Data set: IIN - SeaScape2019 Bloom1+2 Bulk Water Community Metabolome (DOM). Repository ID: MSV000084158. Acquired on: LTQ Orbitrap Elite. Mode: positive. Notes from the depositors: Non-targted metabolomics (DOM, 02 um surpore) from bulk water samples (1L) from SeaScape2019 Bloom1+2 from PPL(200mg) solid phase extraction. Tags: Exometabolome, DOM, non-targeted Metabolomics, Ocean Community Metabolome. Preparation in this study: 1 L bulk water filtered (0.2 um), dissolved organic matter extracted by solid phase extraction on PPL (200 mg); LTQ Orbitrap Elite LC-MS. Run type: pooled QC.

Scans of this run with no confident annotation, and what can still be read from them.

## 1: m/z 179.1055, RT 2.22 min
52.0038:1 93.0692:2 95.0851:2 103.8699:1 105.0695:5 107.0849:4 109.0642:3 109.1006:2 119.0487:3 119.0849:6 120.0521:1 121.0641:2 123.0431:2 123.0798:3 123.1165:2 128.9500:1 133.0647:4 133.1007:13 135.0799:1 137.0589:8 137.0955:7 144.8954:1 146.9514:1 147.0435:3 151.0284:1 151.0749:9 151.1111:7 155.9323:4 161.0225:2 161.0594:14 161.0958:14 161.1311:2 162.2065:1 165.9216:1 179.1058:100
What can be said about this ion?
The ion is C11H15O2+. Estimated probability 1.00.
Peaks:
  93.0692 C7H9+ (C4H6O2 lost)
  95.0851 C7H11+ (C4H4O2 lost)
  105.0695 C8H9+ (C3H6O2 lost)
  107.0849 C8H11+ (C3H4O2 lost)
  109.0642 C7H9O+ (C4H6O lost)
  109.1006 C8H13+ (C3H2O2 lost)
  119.0487 C8H7O+ (C3H8O lost)
  119.0849 C9H11+ (C2H4O2 lost)
  121.0641 C8H9O+ (C3H6O lost)
  123.0431 C7H7O2+ (C4H8 lost)
  123.0798 C8H11O+ (C3H4O lost)
  123.1165 C9H15+ (C2O2 lost)
  133.0647 C9H9O+ (C2H6O lost)
  133.1007 C10H13+ (CH2O2 lost)
  135.0799 C9H11O+ (C2H4O lost)
  137.0589 C8H9O2+ (C3H6 lost)
  137.0955 C9H13O+ (C2H2O lost)
  151.0749 C9H11O2+ (C2H4 lost)
  151.1111 C10H15O+ (CO lost)
  161.0958 C11H13O+ (H2O lost)
  179.1058 precursor

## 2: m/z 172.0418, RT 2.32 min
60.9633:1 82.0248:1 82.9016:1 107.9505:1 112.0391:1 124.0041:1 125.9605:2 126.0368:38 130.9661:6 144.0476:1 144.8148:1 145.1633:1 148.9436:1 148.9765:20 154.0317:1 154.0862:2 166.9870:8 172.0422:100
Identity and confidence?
Ion C7H10NO2S+, likely [M+H]+ of C7H9NO2S; structure open. Estimated probability 0.80.
Peaks:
  126.0368 C6H8NS+ (CH2O2 lost)
  172.0422 precursor

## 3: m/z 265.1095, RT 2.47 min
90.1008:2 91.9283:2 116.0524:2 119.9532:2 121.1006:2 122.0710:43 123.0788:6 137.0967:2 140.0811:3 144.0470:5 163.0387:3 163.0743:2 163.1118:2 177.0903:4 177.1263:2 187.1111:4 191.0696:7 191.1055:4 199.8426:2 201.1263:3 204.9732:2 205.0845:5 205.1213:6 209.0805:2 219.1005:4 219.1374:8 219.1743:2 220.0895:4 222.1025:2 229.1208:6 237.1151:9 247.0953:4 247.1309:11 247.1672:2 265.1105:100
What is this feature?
Best ion formula, uncertain: C12H17N4OS+. Estimated probability 0.79.
Peaks:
  116.0524 C5H10NS+ (C7H7N3O lost)
  122.0710 C6H8N3+ (C6H9NOS lost)
  123.0788 C6H9N3+•
  140.0811 C6H10N3O+ (C6H7NS lost)
  144.0470 C6H10NOS+ (C6H7N3 lost)
  191.1055 C10H13N3O+•
  220.0895 C11H14N3S+ (CH3NO lost)
  237.1151 C11H17N4S+ (CO lost)
  265.1105 precursor

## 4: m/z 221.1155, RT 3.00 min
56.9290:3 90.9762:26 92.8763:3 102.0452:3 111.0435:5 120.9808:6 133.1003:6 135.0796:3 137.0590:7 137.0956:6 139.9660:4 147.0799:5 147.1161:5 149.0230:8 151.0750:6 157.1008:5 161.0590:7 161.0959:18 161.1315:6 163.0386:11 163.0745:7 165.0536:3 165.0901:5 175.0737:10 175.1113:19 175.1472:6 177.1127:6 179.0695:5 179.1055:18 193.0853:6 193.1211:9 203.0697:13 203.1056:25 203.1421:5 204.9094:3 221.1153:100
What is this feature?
The ion is C13H17O3+. Estimated probability 1.00.
Peaks:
  111.0435 C6H7O2+ (C7H10O lost)
  133.1003 C10H13+ (C3H4O3 lost)
  135.0796 C9H11O+ (C4H6O2 lost)
  137.0590 C8H9O2+ (C5H8O lost)
  137.0956 C9H13O+ (C4H4O2 lost)
  147.0799 C10H11O+ (C3H6O2 lost)
  147.1161 C11H15+ (C2H2O3 lost)
  149.0230 C8H5O3+ (C5H12 lost)
  151.0750 C9H11O2+ (C4H6O lost)
  157.1008 C12H13+ (CH2O2 + H2O lost)
  161.0590 C10H9O2+ (C3H8O lost)
  161.0959 C11H13O+ (C2H4O2 lost)
  163.0386 C9H7O3+ (C4H10 lost)
  163.0745 C10H11O2+ (C3H6O lost)
  165.0536 C9H9O3+ (C4H8 lost)
  165.0901 C10H13O2+ (C3H4O lost)
  175.1113 C12H15O+ (CH2O2 lost)
  179.0695 C10H11O3+ (C3H6 lost)
  179.1055 C11H15O2+ (C2H2O lost)
  193.0853 C11H13O3+ (C2H4 lost)
  193.1211 C12H17O2+ (CO lost)
  203.1056 C13H15O2+ (H2O lost)
  221.1153 precursor

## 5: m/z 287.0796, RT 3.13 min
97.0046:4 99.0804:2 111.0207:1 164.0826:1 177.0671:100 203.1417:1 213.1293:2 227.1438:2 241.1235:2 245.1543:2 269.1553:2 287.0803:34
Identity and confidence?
Best ion formula, uncertain: C9H21O6P2+. Estimated probability 0.67.
Chance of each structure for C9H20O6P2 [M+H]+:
  CCC1(COP(C)(=O)OC)COP(C)(=O)OC1, p=0.28
  something else, p=0.72
Peaks:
  177.0671 C7H14O3P+ (C2H7O3P lost)
  287.0803 precursor

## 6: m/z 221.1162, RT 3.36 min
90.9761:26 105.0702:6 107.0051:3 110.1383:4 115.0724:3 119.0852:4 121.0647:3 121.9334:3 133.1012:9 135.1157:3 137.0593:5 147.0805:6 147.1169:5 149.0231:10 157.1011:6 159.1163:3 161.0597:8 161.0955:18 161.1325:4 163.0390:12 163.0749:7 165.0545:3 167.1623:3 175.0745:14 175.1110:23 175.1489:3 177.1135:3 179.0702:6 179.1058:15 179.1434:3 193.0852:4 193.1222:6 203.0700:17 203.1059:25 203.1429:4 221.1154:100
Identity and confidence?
The ion is C13H17O3+. Estimated probability 1.00.
Peaks:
  105.0702 C8H9+ (C5H8O3 lost)
  119.0852 C9H11+ (C4H6O3 lost)
  121.0647 C8H9O+ (C5H8O2 lost)
  133.1012 C10H13+ (C3H4O3 lost)
  135.1157 C10H15+ (C3H2O3 lost)
  137.0593 C8H9O2+ (C5H8O lost)
  147.0805 C10H11O+ (C3H6O2 lost)
  147.1169 C11H15+ (C2H2O3 lost)
  149.0231 C8H5O3+ (C5H12 lost)
  157.1011 C12H13+ (CH2O2 + H2O lost)
  159.1163 C12H15+ (CH2O3 lost)
  161.0597 C10H9O2+ (C3H8O lost)
  161.0955 C11H13O+ (C2H4O2 lost)
  163.0390 C9H7O3+ (C4H10 lost)
  163.0749 C10H11O2+ (C3H6O lost)
  165.0545 C9H9O3+ (C4H8 lost)
  175.0745 C11H11O2+ (C2H6O lost)
  175.1110 C12H15O+ (CH2O2 lost)
  179.0702 C10H11O3+ (C3H6 lost)
  179.1058 C11H15O2+ (C2H2O lost)
  193.0852 C11H13O3+ (C2H4 lost)
  193.1222 C12H17O2+ (CO lost)
  203.1059 C13H15O2+ (H2O lost)
  221.1154 precursor

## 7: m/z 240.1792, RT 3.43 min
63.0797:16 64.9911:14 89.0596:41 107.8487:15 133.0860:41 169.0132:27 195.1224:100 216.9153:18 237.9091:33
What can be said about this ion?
Best ion formula, uncertain: C10H26NO5+. The call may need more than this one scan.

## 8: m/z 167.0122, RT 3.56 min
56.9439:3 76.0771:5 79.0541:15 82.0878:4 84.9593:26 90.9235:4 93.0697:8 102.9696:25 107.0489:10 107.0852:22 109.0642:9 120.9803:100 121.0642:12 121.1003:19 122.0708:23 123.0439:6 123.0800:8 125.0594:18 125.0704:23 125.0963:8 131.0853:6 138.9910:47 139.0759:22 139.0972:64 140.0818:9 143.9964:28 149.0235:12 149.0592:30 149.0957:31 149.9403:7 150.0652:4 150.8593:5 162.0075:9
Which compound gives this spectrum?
Unknown.

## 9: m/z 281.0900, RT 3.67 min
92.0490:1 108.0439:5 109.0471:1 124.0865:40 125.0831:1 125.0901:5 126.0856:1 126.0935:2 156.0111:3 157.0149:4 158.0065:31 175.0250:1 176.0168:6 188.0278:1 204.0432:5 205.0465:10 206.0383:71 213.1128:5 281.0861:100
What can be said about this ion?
Small ions: 124.0865 C6H10N3+, 108.0439 C6H6NO+.

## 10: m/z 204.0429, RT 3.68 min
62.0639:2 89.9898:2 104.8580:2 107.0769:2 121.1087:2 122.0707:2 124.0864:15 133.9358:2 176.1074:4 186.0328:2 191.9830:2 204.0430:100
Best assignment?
Tentative formulas, best first: C6H10N3O3S+ (score 0.30, explains 37%). Precursor loses H2O to 186.0328, SO3 to 124.0864. Small ions: 124.0864 C6H10N3+, 122.0707 C6H8N3+.

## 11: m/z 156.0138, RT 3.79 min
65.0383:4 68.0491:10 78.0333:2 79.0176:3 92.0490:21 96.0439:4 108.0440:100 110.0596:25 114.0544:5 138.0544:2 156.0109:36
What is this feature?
No annotation.

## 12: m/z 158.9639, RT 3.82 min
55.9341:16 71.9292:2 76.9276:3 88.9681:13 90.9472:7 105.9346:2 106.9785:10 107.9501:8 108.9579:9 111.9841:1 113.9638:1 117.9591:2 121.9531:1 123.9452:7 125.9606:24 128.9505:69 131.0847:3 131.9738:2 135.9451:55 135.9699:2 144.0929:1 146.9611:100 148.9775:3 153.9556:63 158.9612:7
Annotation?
Likely inorganic or metal-containing ion. Estimated probability 0.80.

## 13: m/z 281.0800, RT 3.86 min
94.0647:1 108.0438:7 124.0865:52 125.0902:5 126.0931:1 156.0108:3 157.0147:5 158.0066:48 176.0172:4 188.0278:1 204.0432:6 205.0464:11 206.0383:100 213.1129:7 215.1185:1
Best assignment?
Small ions: 124.0865 C6H10N3+, 108.0438 C6H6NO+.

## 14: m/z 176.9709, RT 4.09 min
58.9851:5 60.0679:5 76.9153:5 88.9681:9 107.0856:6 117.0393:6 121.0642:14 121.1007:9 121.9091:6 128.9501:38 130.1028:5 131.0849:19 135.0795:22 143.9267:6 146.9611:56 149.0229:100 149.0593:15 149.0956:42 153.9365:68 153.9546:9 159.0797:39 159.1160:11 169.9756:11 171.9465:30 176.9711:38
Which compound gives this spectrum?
Precursor loses CH2O to 146.9611.

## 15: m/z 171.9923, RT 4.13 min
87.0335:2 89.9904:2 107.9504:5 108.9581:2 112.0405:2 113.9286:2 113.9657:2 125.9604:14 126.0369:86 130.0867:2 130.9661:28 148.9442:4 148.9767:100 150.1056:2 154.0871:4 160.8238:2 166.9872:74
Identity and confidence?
Likely inorganic or metal-containing ion. Estimated probability 0.80.

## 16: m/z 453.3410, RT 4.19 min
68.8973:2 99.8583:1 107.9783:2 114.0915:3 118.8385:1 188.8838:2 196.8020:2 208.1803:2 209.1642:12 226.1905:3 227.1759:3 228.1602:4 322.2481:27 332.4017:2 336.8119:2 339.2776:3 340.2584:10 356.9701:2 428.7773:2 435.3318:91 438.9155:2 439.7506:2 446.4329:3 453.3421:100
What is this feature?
Tentatively O=C1CCCCCNC(=O)CCCCCNC(=O)CCCCCNC(=O)CCCCCN1 or a related isomer (C24H44N4O4, [M+H]+). Estimated probability 0.50.
Chance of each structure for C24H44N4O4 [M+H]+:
  O=C1CCCCCNC(=O)CCCCCNC(=O)CCCCCNC(=O)CCCCCN1, p=0.37
  something else, p=0.63
Peaks:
  209.1642 C12H21N2O+
  322.2481 C18H32N3O2+ (C6H13NO2 lost)
  340.2584 C18H34N3O3+ (C6H11NO lost)
  435.3318 C24H43N4O3+ (H2O lost)
  453.3421 precursor
